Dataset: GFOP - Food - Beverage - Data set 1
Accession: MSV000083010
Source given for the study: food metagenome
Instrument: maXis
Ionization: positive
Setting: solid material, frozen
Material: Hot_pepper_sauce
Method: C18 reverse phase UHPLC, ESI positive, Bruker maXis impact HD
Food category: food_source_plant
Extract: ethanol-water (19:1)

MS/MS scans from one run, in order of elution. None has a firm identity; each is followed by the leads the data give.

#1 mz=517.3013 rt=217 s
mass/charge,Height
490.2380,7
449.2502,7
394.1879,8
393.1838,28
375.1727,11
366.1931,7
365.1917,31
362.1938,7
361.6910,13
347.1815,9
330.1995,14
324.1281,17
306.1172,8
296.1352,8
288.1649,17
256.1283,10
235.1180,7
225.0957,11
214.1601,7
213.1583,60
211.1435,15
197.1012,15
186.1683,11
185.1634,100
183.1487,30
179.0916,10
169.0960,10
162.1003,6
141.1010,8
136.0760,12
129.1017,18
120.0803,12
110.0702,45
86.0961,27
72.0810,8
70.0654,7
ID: Small ions: 136.0760 C8H10NO+, 120.0803 C8H10N+, 110.0702 C5H8N3+, 86.0961 C5H12N+, 72.0810 C4H10N+, 70.0654 C4H8N+. Possible markers: 110.0702 (histidine immonium), 86.0961 (leucine or isoleucine immonium).

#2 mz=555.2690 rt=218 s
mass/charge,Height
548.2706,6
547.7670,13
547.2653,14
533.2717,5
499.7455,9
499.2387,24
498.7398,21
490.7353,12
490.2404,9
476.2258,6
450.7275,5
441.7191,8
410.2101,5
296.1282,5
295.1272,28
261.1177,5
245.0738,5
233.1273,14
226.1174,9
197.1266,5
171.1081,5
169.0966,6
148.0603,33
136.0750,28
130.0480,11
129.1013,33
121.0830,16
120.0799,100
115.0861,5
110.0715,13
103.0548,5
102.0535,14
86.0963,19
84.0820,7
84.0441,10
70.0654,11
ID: Small ions: 120.0799 C8H10N+, 115.0861 C5H11N2O+, 86.0963 C5H12N+, 84.0441 C4H6NO+, 70.0654 C4H8N+. Possible markers: 120.0799 (phenylalanine immonium), 86.0963 (leucine or isoleucine immonium).

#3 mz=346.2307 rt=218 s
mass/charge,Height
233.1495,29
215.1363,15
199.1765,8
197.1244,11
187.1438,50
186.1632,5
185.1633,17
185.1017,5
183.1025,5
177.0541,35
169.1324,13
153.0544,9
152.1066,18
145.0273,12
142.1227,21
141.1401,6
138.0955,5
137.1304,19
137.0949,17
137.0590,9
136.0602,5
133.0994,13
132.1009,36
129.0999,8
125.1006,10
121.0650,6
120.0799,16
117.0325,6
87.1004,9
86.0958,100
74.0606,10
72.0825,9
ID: Tentatively Thr-Leu-Ile, CCC(C)C(NC(=O)C(CC(C)C)NC(=O)C(N)C(C)O)C(=O)O or a related isomer (C16H31N3O5, [M+H]+). (p = 0.51).
Peak assignments: 233.1495 C10H21N2O4+ | 187.1438 C9H19N2O2+ | 185.1633 C10H21N2O+ | 177.0541 C10H9O3+ | 169.1324 C9H17N2O+ | 153.0544 C8H9O3+ | 152.1066 C9H14NO+ | 145.0273 C9H5O2+ | 142.1227 C8H16NO+ | 137.0949 C9H13O+ | 137.0590 C8H9O2+ | 136.0602 C4H10NO4+ | 132.1009 C6H14NO2+ | 121.0650 C8H9O+ | 120.0799 C8H10N+ | 117.0325 C8H5O+ | 86.0958 C5H12N+ | 74.0606 C3H8NO+

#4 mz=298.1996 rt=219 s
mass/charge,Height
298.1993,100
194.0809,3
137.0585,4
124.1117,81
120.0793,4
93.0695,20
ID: Likely formula C16H27NO4 ([M+H]+, ion C16H28NO4+). (p = 0.70).
Peak assignments: 298.1993 precursor | 137.0585 C8H9O2+ | 124.1117 C8H14N+ | 93.0695 C7H9+
Structure candidates for C16H27NO4 [M+H]+, most likely first: C=CCC1(C(=O)OCC)CCN(C(=O)OC(C)(C)C)CC1 0.12 | not listed 0.88

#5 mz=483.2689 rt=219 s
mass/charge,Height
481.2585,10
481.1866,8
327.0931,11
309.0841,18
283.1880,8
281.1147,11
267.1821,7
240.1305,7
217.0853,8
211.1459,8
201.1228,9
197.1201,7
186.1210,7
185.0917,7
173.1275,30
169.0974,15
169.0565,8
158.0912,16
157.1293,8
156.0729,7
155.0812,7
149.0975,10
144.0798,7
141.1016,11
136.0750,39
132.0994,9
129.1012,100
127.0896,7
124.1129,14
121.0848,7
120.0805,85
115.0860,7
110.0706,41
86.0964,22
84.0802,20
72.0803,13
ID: Small ions: 158.0912 C6H12N3O2+, 155.0812 C7H11N2O2+, 144.0798 C10H10N+, 120.0805 C8H10N+, 115.0860 C5H11N2O+, 110.0706 C5H8N3+, 86.0964 C5H12N+, 84.0802 C5H10N+, 72.0803 C4H10N+. Possible markers: 120.0805 (phenylalanine immonium), 110.0706 (histidine immonium), 86.0964 (leucine or isoleucine immonium).

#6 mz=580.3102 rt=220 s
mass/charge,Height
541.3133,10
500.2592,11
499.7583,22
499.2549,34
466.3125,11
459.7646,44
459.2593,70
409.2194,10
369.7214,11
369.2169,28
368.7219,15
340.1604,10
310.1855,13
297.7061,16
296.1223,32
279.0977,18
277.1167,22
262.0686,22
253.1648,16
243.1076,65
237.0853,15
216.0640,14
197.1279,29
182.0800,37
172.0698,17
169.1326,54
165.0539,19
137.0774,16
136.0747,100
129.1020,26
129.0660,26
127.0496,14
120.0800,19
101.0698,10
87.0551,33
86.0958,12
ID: Small ions: 129.1020 C6H13N2O+, 127.0496 C5H7N2O2+, 120.0800 C8H10N+, 101.0698 C4H9N2O+, 87.0551 C3H7N2O+, 86.0958 C5H12N+. Possible markers: 120.0800 (phenylalanine immonium).

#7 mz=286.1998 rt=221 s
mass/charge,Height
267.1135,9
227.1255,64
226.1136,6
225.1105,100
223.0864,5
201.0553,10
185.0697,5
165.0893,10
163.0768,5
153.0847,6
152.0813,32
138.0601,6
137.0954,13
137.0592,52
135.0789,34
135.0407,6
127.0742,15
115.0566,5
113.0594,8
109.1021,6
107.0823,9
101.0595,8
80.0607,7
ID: Best ion formula, uncertain: C15H28NO4+. Some main peaks are unassigned, so the spectrum may be mixed.

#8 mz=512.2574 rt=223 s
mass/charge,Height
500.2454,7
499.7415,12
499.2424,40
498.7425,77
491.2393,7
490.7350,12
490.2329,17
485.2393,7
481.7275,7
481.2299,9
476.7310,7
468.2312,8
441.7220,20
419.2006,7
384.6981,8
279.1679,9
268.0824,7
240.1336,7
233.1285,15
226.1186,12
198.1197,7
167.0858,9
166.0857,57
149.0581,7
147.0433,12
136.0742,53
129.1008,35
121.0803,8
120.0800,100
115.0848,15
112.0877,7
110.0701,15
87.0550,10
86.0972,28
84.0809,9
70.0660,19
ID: Small ions: 167.0858 C13H11+, 120.0800 C8H10N+, 110.0701 C5H8N3+, 87.0550 C3H7N2O+, 84.0809 C5H10N+. Possible markers: 120.0800 (phenylalanine immonium), 110.0701 (histidine immonium).

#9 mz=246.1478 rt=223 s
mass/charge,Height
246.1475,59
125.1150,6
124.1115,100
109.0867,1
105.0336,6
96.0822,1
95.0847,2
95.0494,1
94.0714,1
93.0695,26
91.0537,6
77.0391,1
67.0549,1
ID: [M+H]+ of C15H19NO2; best candidate, uncertain: 3beta-Benzoyloxytropane, CN1C2CCC1CC(OC(=O)c1ccccc1)C2. Class: Benzene and substituted derivatives. (p = 0.65).
Peak assignments: 246.1475 precursor | 124.1115 C8H14N+ | 105.0336 C7H5O+ | 93.0695 C7H9+ | 91.0537 C7H7+
Structure candidates for C15H19NO2 [M+H]+, most likely first: 3beta-Benzoyloxytropane, CN1C2CCC1CC(OC(=O)c1ccccc1)C2 0.65 | not listed 0.35

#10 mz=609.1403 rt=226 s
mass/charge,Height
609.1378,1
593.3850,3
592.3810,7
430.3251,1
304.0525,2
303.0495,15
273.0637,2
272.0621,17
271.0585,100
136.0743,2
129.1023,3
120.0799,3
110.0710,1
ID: Likely formula C27H28O16 ([M+H]+, ion C27H29O16+). Class: Flavonoids. (p = 0.86).
Peak assignments: 609.1378 precursor | 303.0495 C15H11O7+ | 271.0585 C15H11O5+

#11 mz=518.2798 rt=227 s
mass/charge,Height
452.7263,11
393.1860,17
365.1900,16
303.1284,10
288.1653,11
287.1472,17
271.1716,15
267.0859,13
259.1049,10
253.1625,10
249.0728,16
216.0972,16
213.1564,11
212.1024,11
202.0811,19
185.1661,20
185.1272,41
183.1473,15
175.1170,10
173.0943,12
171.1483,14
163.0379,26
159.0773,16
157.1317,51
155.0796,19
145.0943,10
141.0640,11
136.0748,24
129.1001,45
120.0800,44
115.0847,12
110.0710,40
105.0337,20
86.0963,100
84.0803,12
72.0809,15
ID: Small ions: 120.0800 C8H10N+, 86.0963 C5H12N+, 84.0803 C5H10N+, 72.0809 C4H10N+. Possible markers: 120.0800 (phenylalanine immonium), 86.0963 (leucine or isoleucine immonium).

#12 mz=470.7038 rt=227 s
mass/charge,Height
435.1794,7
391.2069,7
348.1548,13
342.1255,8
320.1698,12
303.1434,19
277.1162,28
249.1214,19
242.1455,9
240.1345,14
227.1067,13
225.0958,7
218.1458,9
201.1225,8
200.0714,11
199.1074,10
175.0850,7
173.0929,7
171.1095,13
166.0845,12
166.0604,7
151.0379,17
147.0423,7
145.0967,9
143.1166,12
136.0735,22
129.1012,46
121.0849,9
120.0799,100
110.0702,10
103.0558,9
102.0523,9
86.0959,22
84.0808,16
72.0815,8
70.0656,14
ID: Small ions: 145.0967 C6H13N2O2+, 120.0799 C8H10N+, 110.0702 C5H8N3+, 86.0959 C5H12N+, 84.0808 C5H10N+, 70.0656 C4H8N+. Possible markers: 120.0799 (phenylalanine immonium), 86.0959 (leucine or isoleucine immonium), 84.0808 (lysine or pipecolate immonium).

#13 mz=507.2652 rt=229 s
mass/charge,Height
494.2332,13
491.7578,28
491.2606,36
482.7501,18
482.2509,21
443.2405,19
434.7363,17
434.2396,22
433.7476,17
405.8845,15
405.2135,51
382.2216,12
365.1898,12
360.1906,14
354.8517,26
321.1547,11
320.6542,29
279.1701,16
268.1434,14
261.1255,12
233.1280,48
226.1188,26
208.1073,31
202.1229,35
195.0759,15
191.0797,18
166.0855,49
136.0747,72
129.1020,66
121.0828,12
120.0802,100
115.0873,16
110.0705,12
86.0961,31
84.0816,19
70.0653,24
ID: Small ions: 129.1020 C6H13N2O+, 120.0802 C8H10N+, 110.0705 C5H8N3+, 86.0961 C5H12N+, 70.0653 C4H8N+. Possible markers: 120.0802 (phenylalanine immonium), 86.0961 (leucine or isoleucine immonium), 70.0653 (proline immonium).

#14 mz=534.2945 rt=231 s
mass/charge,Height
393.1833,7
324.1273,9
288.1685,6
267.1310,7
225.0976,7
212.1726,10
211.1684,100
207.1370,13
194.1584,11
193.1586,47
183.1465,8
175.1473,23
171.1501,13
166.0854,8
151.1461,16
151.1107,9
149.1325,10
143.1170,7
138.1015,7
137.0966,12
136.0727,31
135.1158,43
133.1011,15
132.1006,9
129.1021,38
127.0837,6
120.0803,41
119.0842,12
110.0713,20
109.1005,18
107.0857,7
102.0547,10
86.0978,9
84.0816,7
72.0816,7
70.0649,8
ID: Small ions: 149.1325 C11H17+, 138.1015 C7H12N3+, 135.1158 C10H15+, 133.1011 C10H13+, 129.1021 C6H13N2O+, 120.0803 C8H10N+, 109.1005 C8H13+, 107.0857 C8H11+, 102.0547 C4H8NO2+, 70.0649 C4H8N+. Possible markers: 120.0803 (phenylalanine immonium).

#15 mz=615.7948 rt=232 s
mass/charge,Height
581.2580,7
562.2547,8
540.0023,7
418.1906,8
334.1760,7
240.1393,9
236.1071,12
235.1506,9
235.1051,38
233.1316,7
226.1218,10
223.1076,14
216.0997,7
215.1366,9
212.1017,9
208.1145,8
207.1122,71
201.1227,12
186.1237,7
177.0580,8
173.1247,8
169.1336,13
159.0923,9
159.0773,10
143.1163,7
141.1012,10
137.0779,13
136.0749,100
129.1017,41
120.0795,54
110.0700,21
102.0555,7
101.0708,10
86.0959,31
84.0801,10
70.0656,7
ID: Small ions: 169.1336 C9H17N2O+, 120.0795 C8H10N+, 102.0555 C4H8NO2+, 101.0708 C4H9N2O+, 86.0959 C5H12N+, 84.0801 C5H10N+, 70.0656 C4H8N+. Possible markers: 120.0795 (phenylalanine immonium), 86.0959 (leucine or isoleucine immonium).

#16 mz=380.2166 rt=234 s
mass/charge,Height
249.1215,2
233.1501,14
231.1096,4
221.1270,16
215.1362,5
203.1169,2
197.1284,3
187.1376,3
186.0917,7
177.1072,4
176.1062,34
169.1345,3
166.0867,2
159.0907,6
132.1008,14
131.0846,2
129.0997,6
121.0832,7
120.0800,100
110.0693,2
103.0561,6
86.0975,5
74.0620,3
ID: Tentatively Phe-Leu-Thr, CC(C)CC(NC(=O)C(N)Cc1ccccc1)C(=O)NC(C(=O)O)C(C)O or a related isomer (C19H29N3O5, [M+H]+). (p = 0.52).
Peak assignments: 233.1501 C10H21N2O4+ | 221.1270 C12H17N2O2+ | 186.0917 C12H12NO+ | 176.1062 C11H14NO+ | 159.0907 C10H11N2+ | 132.1008 C6H14NO2+ | 120.0800 C8H10N+
